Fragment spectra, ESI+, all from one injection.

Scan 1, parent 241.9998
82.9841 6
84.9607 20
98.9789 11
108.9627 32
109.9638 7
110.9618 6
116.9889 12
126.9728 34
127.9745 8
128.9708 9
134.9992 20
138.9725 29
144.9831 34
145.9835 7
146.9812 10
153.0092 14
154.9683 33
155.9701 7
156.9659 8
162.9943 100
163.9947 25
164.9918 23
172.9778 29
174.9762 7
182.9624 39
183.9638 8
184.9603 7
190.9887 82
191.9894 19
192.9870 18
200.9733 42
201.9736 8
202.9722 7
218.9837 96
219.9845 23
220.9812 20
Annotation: Likely inorganic or metal-containing ion. Elutes at 0.6 min.

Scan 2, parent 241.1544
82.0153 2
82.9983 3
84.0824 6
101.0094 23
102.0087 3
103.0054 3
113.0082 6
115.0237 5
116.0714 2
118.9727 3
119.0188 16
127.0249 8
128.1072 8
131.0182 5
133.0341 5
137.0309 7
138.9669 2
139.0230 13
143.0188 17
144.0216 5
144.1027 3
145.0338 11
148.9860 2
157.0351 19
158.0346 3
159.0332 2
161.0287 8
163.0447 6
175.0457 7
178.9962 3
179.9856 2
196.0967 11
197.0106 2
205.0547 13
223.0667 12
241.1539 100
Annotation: Ion formula probably C12H21N2O3+. This scan alone may not settle the call. Elutes at 0.7 min.

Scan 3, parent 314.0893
106.0404 65 C5H4N3+
107.0432 5
108.0557 9 C5H6N3+
120.0447 26 C7H6NO+
124.0513 17 C5H6N3O+
134.0345 8 C6H4N3O+
170.0714 3
177.0407 100 C7H5N4O2+ (piece *Cc1cnc2[nH]c(=O)[nH]c(=O)c2n1)
178.0450 9
195.0506 10 C7H7N4O3+
197.0888 4
225.0812 5
295.0886 4
296.0767 58
297.0802 6
Annotation: Likely 4-[(2,4-dioxo-1H-pteridin-6-yl)methylamino]benzoic acid, O=C(O)c1ccc(NCc2cnc3[nH]c(=O)[nH]c(=O)c3n2)cc1 (C14H11N5O4, [M+H]+). Likely class: Pteridines and derivatives. Elutes at 3.7 min.
Ranked candidates for C14H11N5O4 [M+H]+: 4-[(2,4-dioxo-1H-pteridin-6-yl)methylamino]benzoic acid, O=C(O)c1ccc(NCc2cnc3[nH]c(=O)[nH]c(=O)c3n2)cc1: 75% | not listed: 25%

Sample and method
Organism or sample type: Kyphosus hawaiiensis
Acquired on: maXis
Preparation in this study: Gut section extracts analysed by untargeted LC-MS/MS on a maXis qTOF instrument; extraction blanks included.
Setting: farmed
Treatment: Sargassum diet
Material: stomach
Title: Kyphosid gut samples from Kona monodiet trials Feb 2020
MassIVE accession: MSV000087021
